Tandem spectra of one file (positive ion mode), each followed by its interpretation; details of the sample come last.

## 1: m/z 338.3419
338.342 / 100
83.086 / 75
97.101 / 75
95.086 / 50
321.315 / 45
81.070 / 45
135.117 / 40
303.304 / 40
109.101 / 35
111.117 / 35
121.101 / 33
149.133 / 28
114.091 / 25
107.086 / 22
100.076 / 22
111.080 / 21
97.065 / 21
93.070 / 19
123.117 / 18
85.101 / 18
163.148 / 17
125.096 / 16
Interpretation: C22H44NO+; most likely C22H43NO as [M+H]+. No structure assigned. Class: Fatty Acyls. RT 12.4 min.
Assigned peaks: m/z 81.070 C6H9+ | m/z 83.086 C6H11+ | m/z 85.101 C6H13+ | m/z 93.070 C7H9+ | m/z 95.086 C7H11+ | m/z 97.065 C6H9O+ | m/z 97.101 C7H13+ | m/z 100.076 C5H10NO+ | m/z 107.086 C8H11+ | m/z 109.101 C8H13+ | m/z 111.080 C7H11O+ | m/z 111.117 C8H15+ | m/z 114.091 C6H12NO+ | m/z 121.101 C9H13+ | m/z 123.117 C9H15+ | m/z 125.096 C8H13O+ | m/z 135.117 C10H15+ | m/z 149.133 C11H17+ | m/z 163.148 C12H19+ | m/z 303.304 C22H39+ loss of H2O + NH3 | m/z 321.315 C22H41O+ loss of NH3 | m/z 338.342 C22H44NO+ precursor

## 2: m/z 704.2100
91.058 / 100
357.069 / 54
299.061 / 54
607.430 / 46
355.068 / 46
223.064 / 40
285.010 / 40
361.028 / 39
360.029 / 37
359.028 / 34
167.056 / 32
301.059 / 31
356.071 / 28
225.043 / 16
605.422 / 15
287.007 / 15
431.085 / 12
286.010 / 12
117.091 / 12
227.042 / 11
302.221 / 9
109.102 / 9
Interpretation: Fragments with one fitting formula: 117.091 C6H13O2+, 109.102 C8H13+. RT 12.0 min.

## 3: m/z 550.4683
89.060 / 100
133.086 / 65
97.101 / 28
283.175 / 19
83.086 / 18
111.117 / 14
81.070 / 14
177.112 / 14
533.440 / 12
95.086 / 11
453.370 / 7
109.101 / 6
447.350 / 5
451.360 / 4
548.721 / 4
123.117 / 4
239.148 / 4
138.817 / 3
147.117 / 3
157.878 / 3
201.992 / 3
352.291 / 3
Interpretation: Tentatively CCCCCCCCC=CCCCCCCCCOCCOCCOCCOCCOCCOCCO or a related isomer (C30H60O7, [M+NH4]+). Class: Organooxygen compounds. RT 11.9 min.
Assigned peaks: m/z 81.070 C6H9+ | m/z 83.086 C6H11+ | m/z 95.086 C7H11+ | m/z 97.101 C7H13+ | m/z 109.101 C8H13+ | m/z 111.117 C8H15+ | m/z 283.175 C12H27O7+ | m/z 533.440 C30H61O7+ loss of NH3
Ranked candidates for C30H60O7 [M+NH4]+: CCCCCCCCC=CCCCCCCCCOCCOCCOCCOCCOCCOCCO, p=0.57 | none of these, p=0.43

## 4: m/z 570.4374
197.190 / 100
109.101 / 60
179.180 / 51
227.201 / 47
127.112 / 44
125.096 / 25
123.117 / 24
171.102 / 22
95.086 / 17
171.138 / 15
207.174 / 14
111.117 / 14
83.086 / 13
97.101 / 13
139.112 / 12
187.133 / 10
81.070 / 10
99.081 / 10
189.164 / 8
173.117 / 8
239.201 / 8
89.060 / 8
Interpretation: Best ion formula, uncertain: C32H60NO7+. This ion alone may not settle the call. RT 11.9 min.
Assigned peaks: m/z 81.070 C6H9+ | m/z 83.086 C6H11+ | m/z 95.086 C7H11+ | m/z 97.101 C7H13+ | m/z 99.081 C6H11O+ | m/z 109.101 C8H13+ | m/z 111.117 C8H15+ | m/z 123.117 C9H15+ | m/z 125.096 C8H13O+ | m/z 127.112 C8H15O+ | m/z 139.112 C9H15O+ | m/z 171.102 C9H15O3+ | m/z 171.138 C10H19O2+ | m/z 173.117 C9H17O3+ | m/z 179.180 C13H23+ | m/z 187.133 C10H19O3+ | m/z 189.164 C14H21+ | m/z 197.190 C13H25O+ | m/z 207.174 C14H23O+ | m/z 227.201 C14H27O2+ | m/z 239.201 C15H27O2+

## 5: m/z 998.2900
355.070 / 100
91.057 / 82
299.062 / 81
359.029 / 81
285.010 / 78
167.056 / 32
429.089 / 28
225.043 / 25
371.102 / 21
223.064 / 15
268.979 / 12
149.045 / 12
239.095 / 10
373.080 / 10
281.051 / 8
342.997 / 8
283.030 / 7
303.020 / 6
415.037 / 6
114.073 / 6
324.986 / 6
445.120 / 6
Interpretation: Likely siloxane background ion. RT 12.3 min.

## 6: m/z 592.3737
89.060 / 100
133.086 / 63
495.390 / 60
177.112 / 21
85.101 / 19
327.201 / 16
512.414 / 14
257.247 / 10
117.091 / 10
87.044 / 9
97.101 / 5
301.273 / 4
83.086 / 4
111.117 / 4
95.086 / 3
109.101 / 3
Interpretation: Tentatively CCCCCCCCCCCCOCCOCCOCCOCCOCCOCCOCCOS(=O)(=O)O or a related isomer (C26H54O11S, [M+NH4]+). Class: Organic sulfuric acids and derivatives. RT 12.0 min.
Assigned peaks: m/z 85.101 C6H13+ | m/z 87.044 C4H7O2+ | m/z 89.060 C4H9O2+ | m/z 97.101 C7H13+ | m/z 117.091 C6H13O2+ | m/z 133.086 C6H13O3+ | m/z 177.112 C8H17O4+ | m/z 257.247 C16H33O2+ | m/z 301.273 C18H37O3+ | m/z 327.201 C14H31O8+ | m/z 495.390 C26H55O8+ loss of H3NO3S
Ranked candidates for C26H54O11S [M+NH4]+: CCCCCCCCCCCCOCCOCCOCCOCCOCCOCCOCCOS(=O)(=O)O, p=0.57 | none of these, p=0.43

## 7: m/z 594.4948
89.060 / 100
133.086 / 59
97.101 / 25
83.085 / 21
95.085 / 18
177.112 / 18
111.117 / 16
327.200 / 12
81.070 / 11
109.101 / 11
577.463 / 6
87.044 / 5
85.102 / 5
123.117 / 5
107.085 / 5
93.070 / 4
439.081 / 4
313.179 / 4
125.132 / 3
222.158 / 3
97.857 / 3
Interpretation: Tentatively CCCCCCCCC=CCCCCCCCCOCCOCCOCCOCCOCCOCCOCCO or a related isomer (C32H64O8, [M+NH4]+). Class: Organooxygen compounds. RT 11.9 min.
Assigned peaks: m/z 81.070 C6H9+ | m/z 83.085 C6H11+ | m/z 85.102 C6H13+ | m/z 87.044 C4H7O2+ | m/z 93.070 C7H9+ | m/z 95.085 C7H11+ | m/z 97.101 C7H13+ | m/z 107.085 C8H11+ | m/z 109.101 C8H13+ | m/z 111.117 C8H15+ | m/z 123.117 C9H15+
Ranked candidates for C32H64O8 [M+NH4]+: CCCCCCCCC=CCCCCCCCCOCCOCCOCCOCCOCCOCCOCCO, p=0.56 | none of these, p=0.44

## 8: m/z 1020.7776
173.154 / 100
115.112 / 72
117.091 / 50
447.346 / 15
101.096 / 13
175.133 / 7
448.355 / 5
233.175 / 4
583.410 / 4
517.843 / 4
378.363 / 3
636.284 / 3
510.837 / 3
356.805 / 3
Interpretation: Best ion formula, uncertain: C52H110NO17+. RT 12.1 min.
Assigned peaks: m/z 101.096 C6H13O+ | m/z 115.112 C7H15O+ | m/z 117.091 C6H13O2+ | m/z 173.154 C10H21O2+ | m/z 175.133 C9H19O3+ | m/z 233.175 C12H25O4+
Ranked candidates for C52H106O17 [M+NH4]+: CCCCOCC(C)OCC(C)OCC(C)OCC(C)OCC(C)OCC(C)OCC(C)OCC(C)OCC(C)OCC(C)OCC(C)OCC(C)OCC(C)OCC(C)OCC(C)OCC(C)O, p=0.48 | none of these, p=0.52

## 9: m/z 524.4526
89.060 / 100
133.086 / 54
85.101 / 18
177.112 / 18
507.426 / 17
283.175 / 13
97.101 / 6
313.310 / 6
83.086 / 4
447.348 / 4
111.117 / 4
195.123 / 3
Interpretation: Tentatively CCCCCCCCCCCCCCCCOCCOCCOCCOCCOCCOCCO or a related isomer (C28H58O7, [M+NH4]+). Class: Organooxygen compounds. RT 11.8 min.
Assigned peaks: m/z 83.086 C6H11+ | m/z 85.101 C6H13+ | m/z 97.101 C7H13+ | m/z 283.175 C12H27O7+ | m/z 507.426 C28H59O7+ loss of NH3
Ranked candidates for C28H58O7 [M+NH4]+: CCCCCCCCCCCCCCCCOCCOCCOCCOCCOCCOCCO, p=0.57 | none of these, p=0.43

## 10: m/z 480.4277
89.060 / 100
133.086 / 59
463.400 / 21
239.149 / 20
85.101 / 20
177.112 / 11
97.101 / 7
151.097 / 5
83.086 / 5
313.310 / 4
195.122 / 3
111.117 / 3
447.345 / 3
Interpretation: Tentatively 2-[2-[2-[2-(2-hexadecoxyethoxy)ethoxy]ethoxy]ethoxy]ethanol, CCCCCCCCCCCCCCCCOCCOCCOCCOCCOCCO or a related isomer (C26H54O6, [M+NH4]+). Class: Organooxygen compounds. RT 11.9 min.
Assigned peaks: m/z 83.086 C6H11+ | m/z 85.101 C6H13+ | m/z 97.101 C7H13+ | m/z 151.097 C6H15O4+ | m/z 239.149 C10H23O6+ | m/z 463.400 C26H55O6+ loss of NH3
Ranked candidates for C26H54O6 [M+NH4]+: 2-[2-[2-[2-(2-hexadecoxyethoxy)ethoxy]ethoxy]ethoxy]ethanol, CCCCCCCCCCCCCCCCOCCOCCOCCOCCOCCO, p=0.69 | none of these, p=0.31

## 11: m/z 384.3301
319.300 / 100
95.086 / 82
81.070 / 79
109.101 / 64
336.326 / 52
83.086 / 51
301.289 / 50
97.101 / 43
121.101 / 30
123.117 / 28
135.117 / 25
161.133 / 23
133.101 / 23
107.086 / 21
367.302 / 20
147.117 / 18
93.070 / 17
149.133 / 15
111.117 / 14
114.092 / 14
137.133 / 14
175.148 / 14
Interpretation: C23H46NOS+; most likely C23H45NOS as [M+H]+. No structure assigned. RT 11.9 min.
Assigned peaks: m/z 81.070 C6H9+ | m/z 83.086 C6H11+ | m/z 93.070 C7H9+ | m/z 95.086 C7H11+ | m/z 97.101 C7H13+ | m/z 107.086 C8H11+ | m/z 109.101 C8H13+ | m/z 111.117 C8H15+ | m/z 114.092 C6H12NO+ | m/z 121.101 C9H13+ | m/z 123.117 C9H15+ | m/z 133.101 C10H13+ | m/z 135.117 C10H15+ | m/z 137.133 C10H17+ | m/z 147.117 C11H15+ | m/z 149.133 C11H17+ | m/z 161.133 C12H17+ | m/z 175.148 C13H19+ | m/z 301.289 C22H37+ loss of CH9NOS | m/z 319.300 C22H39O+ loss of CH7NS | m/z 336.326 C22H42NO+ loss of CH4S | m/z 367.302 C23H43OS+ loss of NH3

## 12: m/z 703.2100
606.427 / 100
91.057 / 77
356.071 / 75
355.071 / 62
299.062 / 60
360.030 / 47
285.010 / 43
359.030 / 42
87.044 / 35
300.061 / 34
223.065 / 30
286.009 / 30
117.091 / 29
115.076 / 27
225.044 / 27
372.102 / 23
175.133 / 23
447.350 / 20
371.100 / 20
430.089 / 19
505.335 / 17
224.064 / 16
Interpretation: Likely siloxane background ion. RT 12.0 min.

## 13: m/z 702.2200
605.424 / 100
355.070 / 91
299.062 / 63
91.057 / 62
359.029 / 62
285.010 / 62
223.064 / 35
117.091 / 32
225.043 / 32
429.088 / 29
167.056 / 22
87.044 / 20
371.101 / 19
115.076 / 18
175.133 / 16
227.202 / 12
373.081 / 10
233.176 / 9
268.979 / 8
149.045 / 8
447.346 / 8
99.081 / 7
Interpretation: Likely siloxane background ion. RT 12.0 min.

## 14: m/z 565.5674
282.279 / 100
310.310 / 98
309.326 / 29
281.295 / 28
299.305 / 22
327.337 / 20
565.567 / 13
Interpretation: [M+H]+ of C36H72N2O2; probably N-[2-(hexadecanoylamino)ethyl]octadecanamide, CCCCCCCCCCCCCCCCCC(=O)NCCNC(=O)CCCCCCCCCCCCCCC or a near isomer. Class: Fatty Acyls. RT 12.1 min.
Assigned peaks: m/z 281.295 C18H37N2+ | m/z 282.279 C18H36NO+ | m/z 299.305 C18H39N2O+ | m/z 309.326 C20H41N2+ | m/z 310.310 C20H40NO+ | m/z 327.337 C20H43N2O+ | m/z 565.567 C36H73N2O2+ precursor
Ranked candidates for C36H72N2O2 [M+H]+: N-[2-(hexadecanoylamino)ethyl]octadecanamide, CCCCCCCCCCCCCCCCCC(=O)NCCNC(=O)CCCCCCCCCCCCCCC, p=0.73 | none of these, p=0.27

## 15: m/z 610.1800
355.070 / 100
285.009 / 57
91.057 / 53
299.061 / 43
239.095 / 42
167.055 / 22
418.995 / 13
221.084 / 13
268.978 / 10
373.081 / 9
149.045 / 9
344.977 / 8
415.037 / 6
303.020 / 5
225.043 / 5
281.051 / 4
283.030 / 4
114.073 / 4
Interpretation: Likely siloxane background ion. RT 12.1 min.

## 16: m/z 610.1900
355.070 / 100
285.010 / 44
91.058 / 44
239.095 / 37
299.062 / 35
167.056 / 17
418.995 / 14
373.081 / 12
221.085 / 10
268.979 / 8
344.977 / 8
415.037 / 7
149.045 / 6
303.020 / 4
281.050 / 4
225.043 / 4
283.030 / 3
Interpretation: Likely siloxane background ion. RT 12.2 min.

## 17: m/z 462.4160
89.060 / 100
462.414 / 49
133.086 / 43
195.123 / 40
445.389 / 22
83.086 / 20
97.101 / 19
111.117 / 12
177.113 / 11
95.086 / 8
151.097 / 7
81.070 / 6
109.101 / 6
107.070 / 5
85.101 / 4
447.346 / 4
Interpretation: Tentatively 2-[2-[2-(2-octadec-9-enoxyethoxy)ethoxy]ethoxy]ethanol, CCCCCCCCC=CCCCCCCCCOCCOCCOCCOCCO or a related isomer (C26H52O5, [M+NH4]+). Class: Organooxygen compounds. RT 11.9 min.
Assigned peaks: m/z 81.070 C6H9+ | m/z 83.086 C6H11+ | m/z 85.101 C6H13+ | m/z 95.086 C7H11+ | m/z 97.101 C7H13+ | m/z 107.070 C4H11O3+ | m/z 109.101 C8H13+ | m/z 111.117 C8H15+ | m/z 151.097 C6H15O4+ | m/z 195.123 C8H19O5+ | m/z 445.389 C26H53O5+ loss of NH3 | m/z 462.414 C26H56NO5+ precursor
Ranked candidates for C26H52O5 [M+NH4]+: 2-[2-[2-(2-octadec-9-enoxyethoxy)ethoxy]ethoxy]ethanol, CCCCCCCCC=CCCCCCCCCOCCOCCOCCOCCO, p=0.63 | none of these, p=0.37

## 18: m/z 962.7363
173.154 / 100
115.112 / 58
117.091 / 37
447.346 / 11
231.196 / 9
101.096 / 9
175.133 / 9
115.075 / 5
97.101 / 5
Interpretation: Best ion formula, uncertain: C49H104NO16+. RT 11.9 min.
Assigned peaks: m/z 97.101 C7H13+ | m/z 101.096 C6H13O+ | m/z 115.075 C6H11O2+ | m/z 115.112 C7H15O+ | m/z 117.091 C6H13O2+ | m/z 173.154 C10H21O2+ | m/z 175.133 C9H19O3+ | m/z 231.196 C13H27O3+
Ranked candidates for C49H100O16 [M+NH4]+: CCCCOCC(C)OCC(C)OCC(C)OCC(C)OCC(C)OCC(C)OCC(C)OCC(C)OCC(C)OCC(C)OCC(C)OCC(C)OCC(C)OCC(C)OCC(C)O (in silico), p=0.13 | none of these, p=0.87

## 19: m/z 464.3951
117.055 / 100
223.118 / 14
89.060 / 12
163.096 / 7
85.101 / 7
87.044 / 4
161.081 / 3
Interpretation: Tentatively methyl 2-[2-[2-(2-hexadecoxyethoxy)ethoxy]ethoxy]acetate, CCCCCCCCCCCCCCCCOCCOCCOCCOCC(=O)OC or a related isomer (C25H50O6, [M+NH4]+). RT 12.1 min.
Assigned peaks: m/z 85.101 C6H13+ | m/z 87.044 C4H7O2+ | m/z 117.055 C5H9O3+ | m/z 163.096 C7H15O4+ | m/z 223.118 C9H19O6+
Ranked candidates for C25H50O6 [M+NH4]+: methyl 2-[2-[2-(2-hexadecoxyethoxy)ethoxy]ethoxy]acetate, CCCCCCCCCCCCCCCCOCCOCCOCCOCC(=O)OC, p=0.57 | none of these, p=0.43

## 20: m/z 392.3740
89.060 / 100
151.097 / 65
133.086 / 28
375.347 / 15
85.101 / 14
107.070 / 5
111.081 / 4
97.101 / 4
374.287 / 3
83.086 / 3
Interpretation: [M+NH4]+ of C22H46O4; probably 2-[2-(2-hexadecoxyethoxy)ethoxy]ethanol, CCCCCCCCCCCCCCCCOCCOCCOCCO or a near isomer. Class: Organooxygen compounds. RT 11.9 min.
Assigned peaks: m/z 85.101 C6H13+ | m/z 107.070 C4H11O3+ | m/z 111.081 C7H11O+ | m/z 151.097 C6H15O4+ | m/z 375.347 C22H47O4+ loss of NH3
Ranked candidates for C22H46O4 [M+NH4]+: 2-[2-(2-hexadecoxyethoxy)ethoxy]ethanol, CCCCCCCCCCCCCCCCOCCOCCOCCO, p=0.71 | none of these, p=0.29

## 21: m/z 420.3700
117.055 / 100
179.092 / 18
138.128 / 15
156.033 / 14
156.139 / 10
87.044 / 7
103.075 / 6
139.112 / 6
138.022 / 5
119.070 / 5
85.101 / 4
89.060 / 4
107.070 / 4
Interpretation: Fragments with one fitting formula: 156.139 C9H18NO+, 139.112 C9H15O+, 138.128 C9H16N+, 117.055 C5H9O3+, 103.075 C5H11O2+, 87.044 C4H7O2+. RT 12.1 min.

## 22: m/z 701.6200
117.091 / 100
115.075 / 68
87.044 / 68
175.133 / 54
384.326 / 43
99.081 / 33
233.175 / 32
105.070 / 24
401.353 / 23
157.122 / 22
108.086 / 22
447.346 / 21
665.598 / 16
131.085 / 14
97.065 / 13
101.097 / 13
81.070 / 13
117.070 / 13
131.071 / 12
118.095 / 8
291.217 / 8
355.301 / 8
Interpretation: Best ion formula, uncertain: C44H81N2O4+. RT 12.1 min.
Assigned peaks: m/z 81.070 C6H9+ | m/z 87.044 C4H7O2+ | m/z 97.065 C6H9O+ | m/z 99.081 C6H11O+ | m/z 101.097 C6H13O+ | m/z 105.070 C8H9+ | m/z 115.075 C6H11O2+ | m/z 117.070 C9H9+ | m/z 117.091 C6H13O2+ | m/z 131.071 C6H11O3+ | m/z 131.085 C10H11+ | m/z 157.122 C9H17O2+ | m/z 175.133 C9H19O3+ | m/z 233.175 C12H25O4+ | m/z 355.301 C25H39O+ | m/z 384.326 C26H42NO+ | m/z 401.353 C26H45N2O+ | m/z 665.598 C44H77N2O2+ loss of 2 H2O

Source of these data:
Source given for the study: environmental samples
Mass spectrometer: Q Exactive
Extract: solid-phase extraction (PPL)
Setting: coral reef, Moorea
Material: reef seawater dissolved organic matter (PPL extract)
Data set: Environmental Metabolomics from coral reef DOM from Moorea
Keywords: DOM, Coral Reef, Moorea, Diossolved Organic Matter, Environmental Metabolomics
